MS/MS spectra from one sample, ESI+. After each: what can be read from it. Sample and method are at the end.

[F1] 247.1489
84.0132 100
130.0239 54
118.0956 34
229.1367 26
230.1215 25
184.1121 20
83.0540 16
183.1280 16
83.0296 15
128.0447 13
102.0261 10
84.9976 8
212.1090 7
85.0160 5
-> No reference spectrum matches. Formula: undetermined. Losses from the precursor: NH3 to 230.1215, H2O to 229.1367. tR 0.9 min.

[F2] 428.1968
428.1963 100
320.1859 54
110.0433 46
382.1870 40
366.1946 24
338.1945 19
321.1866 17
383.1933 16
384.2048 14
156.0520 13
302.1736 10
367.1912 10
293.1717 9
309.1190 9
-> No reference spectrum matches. Formula: undetermined. Losses from the precursor: CO2 to 384.2048. tR 1.4 min.

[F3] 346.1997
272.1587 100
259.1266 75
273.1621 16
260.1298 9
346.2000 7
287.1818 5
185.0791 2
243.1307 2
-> Tentative composition C18H29NNaO4+. This ion alone may not settle the call. Much of the strong signal is not assigned to this ion. tR 2.3 min.

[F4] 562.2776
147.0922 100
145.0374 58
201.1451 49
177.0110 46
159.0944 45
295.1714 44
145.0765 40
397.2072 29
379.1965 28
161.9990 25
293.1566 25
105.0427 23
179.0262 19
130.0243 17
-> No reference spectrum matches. Formula: undetermined. tR 3.1 min.

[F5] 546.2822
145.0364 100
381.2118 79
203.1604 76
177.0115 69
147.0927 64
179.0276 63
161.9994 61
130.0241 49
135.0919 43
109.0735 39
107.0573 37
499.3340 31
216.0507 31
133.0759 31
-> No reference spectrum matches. Formula: undetermined. Fragments with one fitting formula: 135.0919 C8H11N2+, 133.0759 C8H9N2+. tR 3.3 min.

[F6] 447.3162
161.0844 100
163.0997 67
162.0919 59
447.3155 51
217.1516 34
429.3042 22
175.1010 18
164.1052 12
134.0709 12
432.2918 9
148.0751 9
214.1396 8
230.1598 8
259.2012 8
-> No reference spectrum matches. Formula: undetermined. Losses from the precursor: H2O to 429.3042. Fragments with one fitting formula: 134.0709 C7H8N3+. tR 3.4 min.

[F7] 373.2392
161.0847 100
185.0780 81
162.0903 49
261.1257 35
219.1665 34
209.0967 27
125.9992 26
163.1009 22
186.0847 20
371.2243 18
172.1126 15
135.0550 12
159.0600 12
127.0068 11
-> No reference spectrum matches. Formula: undetermined. Fragments with one fitting formula: 172.1126 C12H14N+. tR 3.5 min.

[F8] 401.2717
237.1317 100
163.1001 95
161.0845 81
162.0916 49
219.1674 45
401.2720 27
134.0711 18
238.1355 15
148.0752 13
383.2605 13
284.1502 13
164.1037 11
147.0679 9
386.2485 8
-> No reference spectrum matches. Formula: undetermined. Losses from the precursor: H2O to 383.2605. Fragments with one fitting formula: 134.0711 C7H8N3+. tR 3.6 min.

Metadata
Organism: Lepiota clypeolaria
MS platform: impact HD
Sample: extract: methanol; setting: wild collected, mushroom festival, rural; material: mushroom fruiting body tissue
Title: Mount Pisgah Mushrooms 2019 Samples
Tags: Mushrooms, Mount Pisgah
